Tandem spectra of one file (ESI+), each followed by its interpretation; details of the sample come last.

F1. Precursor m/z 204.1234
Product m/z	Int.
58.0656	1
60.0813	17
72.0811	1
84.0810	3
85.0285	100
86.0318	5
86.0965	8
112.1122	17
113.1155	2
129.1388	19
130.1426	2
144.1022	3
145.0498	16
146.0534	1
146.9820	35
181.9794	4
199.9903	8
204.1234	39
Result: Precursor loses C3H9N to 145.0498. Assigned ions: 145.0498 C6H9O4+, 112.1122 C7H14N+, 86.0965 C5H12N+, 85.0285 C4H5O2+, 60.0813 C3H10N+. Tentatively Acetylcarnitine, CC(=O)OC(CC(=O)O)C[N+](C)(C)C or a related isomer (C9H18NO4, [M]+). (p = 0.68). Retention time: 21 s.
Candidates for C9H18NO4 [M+H]+, with the chance of each: Acetylcarnitine, CC(=O)OC(CC(=O)O)C[N+](C)(C)C 0.30 | not listed 0.70

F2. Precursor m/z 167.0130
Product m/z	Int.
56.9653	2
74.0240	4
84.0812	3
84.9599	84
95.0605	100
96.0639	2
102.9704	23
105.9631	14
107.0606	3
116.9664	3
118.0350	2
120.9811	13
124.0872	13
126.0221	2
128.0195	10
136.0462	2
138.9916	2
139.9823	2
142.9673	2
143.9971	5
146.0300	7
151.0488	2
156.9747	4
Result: Likely inorganic or metal-containing ion. A better scan would help confirm this. (p = 0.78). Retention time: 17 s.

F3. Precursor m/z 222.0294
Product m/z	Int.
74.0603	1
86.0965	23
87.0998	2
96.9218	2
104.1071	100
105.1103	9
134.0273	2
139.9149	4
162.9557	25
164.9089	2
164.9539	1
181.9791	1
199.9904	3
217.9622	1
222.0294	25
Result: Precursor loses C3H9N to 162.9557. [M+K]+ of C5H14NO4P, probably Phosphocholine, C[N+](C)(C)CCOP(=O)([O-])O. Likely class: Organic phosphoric acids and derivatives. (p = 0.79). Retention time: 20 s.
Candidates for C5H14NO4P [M+K]+, with the chance of each: Phosphocholine, C[N+](C)(C)CCOP(=O)([O-])O 0.79 | not listed 0.21

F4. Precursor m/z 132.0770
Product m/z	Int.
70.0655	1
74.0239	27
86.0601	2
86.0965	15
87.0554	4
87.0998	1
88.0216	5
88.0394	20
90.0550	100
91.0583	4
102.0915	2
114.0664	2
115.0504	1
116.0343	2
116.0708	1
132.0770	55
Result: [M+H]+ of C4H9N3O2, probably Creatine, CN(CC(=O)O)C(=N)N. Likely class: Carboxylic acids and derivatives. (p = 0.87). Retention time: 19 s.
Candidates for C4H9N3O2 [M+H]+, with the chance of each: Creatine, CN(CC(=O)O)C(=N)N 0.87 | not listed 0.13

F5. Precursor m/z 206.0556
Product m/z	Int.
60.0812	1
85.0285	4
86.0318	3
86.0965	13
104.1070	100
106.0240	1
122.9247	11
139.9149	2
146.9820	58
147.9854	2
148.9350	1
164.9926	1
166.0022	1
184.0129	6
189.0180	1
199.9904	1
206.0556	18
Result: Precursor loses C3H9N to 146.9820. Fragment formulas: 146.9820 C2H5NaO4P+, 104.1070 C5H14NO+, 86.0965 C5H12N+. [M+Na]+ of C5H14NO4P; best candidate, uncertain: Phosphocholine, C[N+](C)(C)CCOP(=O)([O-])O. (p = 0.60). Retention time: 19 s.
Candidates for C5H14NO4P [M+Na]+, with the chance of each: Phosphocholine, C[N+](C)(C)CCOP(=O)([O-])O 0.60 | not listed 0.40

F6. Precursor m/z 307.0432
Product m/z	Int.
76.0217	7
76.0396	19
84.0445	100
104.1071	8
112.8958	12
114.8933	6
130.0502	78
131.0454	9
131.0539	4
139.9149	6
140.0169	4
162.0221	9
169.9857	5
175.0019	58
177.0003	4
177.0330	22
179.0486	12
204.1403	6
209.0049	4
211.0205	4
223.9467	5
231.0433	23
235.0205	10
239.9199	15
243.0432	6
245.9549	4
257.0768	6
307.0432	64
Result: Precursor loses C5H8O4 to 175.0019. Low-mass fragments fit 130.0502 C5H8NO3+, 84.0445 C4H6NO+, 76.0396 C2H6NO2+. Retention time: 20 s.

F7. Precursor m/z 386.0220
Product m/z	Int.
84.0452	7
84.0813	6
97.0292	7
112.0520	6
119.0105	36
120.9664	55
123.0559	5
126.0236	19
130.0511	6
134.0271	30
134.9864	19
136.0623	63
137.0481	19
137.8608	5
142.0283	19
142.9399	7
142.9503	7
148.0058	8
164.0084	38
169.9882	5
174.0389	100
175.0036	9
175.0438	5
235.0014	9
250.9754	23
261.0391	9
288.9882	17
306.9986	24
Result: Low-mass fragments fit 97.0292 C5H5O2+, 84.0813 C5H10N+, 84.0452 C4H6NO+. Retention time: 24 s.

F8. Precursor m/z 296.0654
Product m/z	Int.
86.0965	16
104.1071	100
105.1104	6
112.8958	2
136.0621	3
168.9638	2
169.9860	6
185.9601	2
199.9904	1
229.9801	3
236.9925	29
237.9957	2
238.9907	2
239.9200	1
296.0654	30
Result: Precursor loses C3H9N to 236.9925. [M+K]+ of C8H20NO6P, probably Glycero-3-phosphocholine, C[N+](C)(C)CCOP(=O)([O-])OCC(O)CO. (p = 0.78). Retention time: 19 s.
Candidates for C8H20NO6P [M+K]+, with the chance of each: Glycero-3-phosphocholine, C[N+](C)(C)CCOP(=O)([O-])OCC(O)CO 0.78 | not listed 0.22

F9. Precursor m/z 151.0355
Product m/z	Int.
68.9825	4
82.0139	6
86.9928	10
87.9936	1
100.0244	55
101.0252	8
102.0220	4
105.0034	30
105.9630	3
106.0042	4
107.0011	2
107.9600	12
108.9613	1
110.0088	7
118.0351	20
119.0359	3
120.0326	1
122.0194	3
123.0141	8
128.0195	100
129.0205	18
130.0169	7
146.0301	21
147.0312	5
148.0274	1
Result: Likely magnesium adduct ion: MgC5H7N2O2+. (p = 0.79). Retention time: 17 s.

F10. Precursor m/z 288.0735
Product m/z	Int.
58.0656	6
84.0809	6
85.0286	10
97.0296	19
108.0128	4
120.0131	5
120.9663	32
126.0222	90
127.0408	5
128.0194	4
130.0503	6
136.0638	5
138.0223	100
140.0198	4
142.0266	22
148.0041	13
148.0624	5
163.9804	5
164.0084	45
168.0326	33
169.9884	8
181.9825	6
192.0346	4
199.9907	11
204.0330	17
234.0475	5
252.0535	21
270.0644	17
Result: Precursor loses H2O to 270.0644, 2 H2O to 252.0535. Likely formula C8H17NO8S ([M+H]+, ion C8H18NO8S+). A better scan would help confirm this. (p = 0.83). Retention time: 24 s.
Candidates for C8H17NO8S [M+H]+, with the chance of each: O=C(CNCCS(=O)(=O)O)C(O)C(O)C(O)CO 0.19 | O=CC(NCCS(=O)(=O)O)C(O)C(O)C(O)CO (in silico) 0.10 | not listed 0.71

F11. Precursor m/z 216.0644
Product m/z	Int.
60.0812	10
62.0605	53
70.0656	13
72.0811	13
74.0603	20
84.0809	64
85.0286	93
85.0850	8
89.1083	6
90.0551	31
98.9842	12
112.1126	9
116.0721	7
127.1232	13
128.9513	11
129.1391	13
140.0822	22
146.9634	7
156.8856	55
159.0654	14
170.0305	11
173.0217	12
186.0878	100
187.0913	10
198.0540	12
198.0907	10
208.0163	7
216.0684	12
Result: Precursor loses H2O to 198.0540. Best ion formula, uncertain: C5H15NO6P+. A better scan would help confirm this. (p = 0.80). Retention time: 22 s.

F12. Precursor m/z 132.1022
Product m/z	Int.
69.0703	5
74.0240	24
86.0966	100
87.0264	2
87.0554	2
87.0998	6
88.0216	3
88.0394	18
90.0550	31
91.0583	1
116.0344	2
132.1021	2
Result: Precursor loses C3H6 to 90.0550, CH2O2 to 86.0966. Fragment formulas: 90.0550 C3H8NO2+, 88.0394 C3H6NO2+, 86.0966 C5H12N+, 74.0240 C2H4NO2+. Tentatively Leucine, CC(C)CC(N)C(=O)O or a related isomer (C6H13NO2, [M+H]+). Likely class: Carboxylic acids and derivatives. (p = 0.56). Retention time: 25 s.
Candidates for C6H13NO2 [M+H]+, with the chance of each: Leucine, CC(C)CC(N)C(=O)O 0.56 | Isoleucine, CCC(C)C(N)C(=O)O 0.06 | not listed 0.38

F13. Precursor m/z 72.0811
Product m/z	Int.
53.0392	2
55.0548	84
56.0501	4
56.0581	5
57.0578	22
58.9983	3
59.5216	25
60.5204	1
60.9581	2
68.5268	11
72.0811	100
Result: Precursor loses NH3 to 55.0548. Best ion formula, uncertain: C4H10N+. Possibly formed in the source. (p = 0.87). Retention time: 25 s.

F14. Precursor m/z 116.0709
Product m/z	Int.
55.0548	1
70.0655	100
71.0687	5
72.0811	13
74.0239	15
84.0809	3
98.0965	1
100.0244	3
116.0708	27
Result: Precursor loses C3H6 to 74.0239, CO2 to 72.0811, CH2O2 to 70.0655. [M+H]+ of C5H9NO2, probably Proline, O=C(O)C1CCCN1. Likely class: Carboxylic acids and derivatives. (p = 0.87). Retention time: 18 s.
Candidates for C5H9NO2 [M+H]+, with the chance of each: Proline, O=C(O)C1CCCN1 0.87 | not listed 0.13

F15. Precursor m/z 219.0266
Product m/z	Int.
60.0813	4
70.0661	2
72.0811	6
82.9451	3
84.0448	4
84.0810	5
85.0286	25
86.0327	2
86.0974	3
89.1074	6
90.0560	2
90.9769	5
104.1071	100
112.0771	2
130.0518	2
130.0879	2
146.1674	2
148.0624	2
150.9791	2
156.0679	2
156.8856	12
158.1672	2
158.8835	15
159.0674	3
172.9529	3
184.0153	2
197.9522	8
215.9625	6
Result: Low-mass fragments fit 85.0286 C4H5O2+. Retention time: 20 s.

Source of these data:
Species: Mus musculus
Acquired on: Q-Exactive
Preparation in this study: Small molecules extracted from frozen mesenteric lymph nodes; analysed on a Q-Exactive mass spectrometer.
This injection: genotype: LDLR knockout; medium: high-fat diet; material: mesenteric lymph node
Title: Mouse Mesenteric Lymph Node Metabolites
Repository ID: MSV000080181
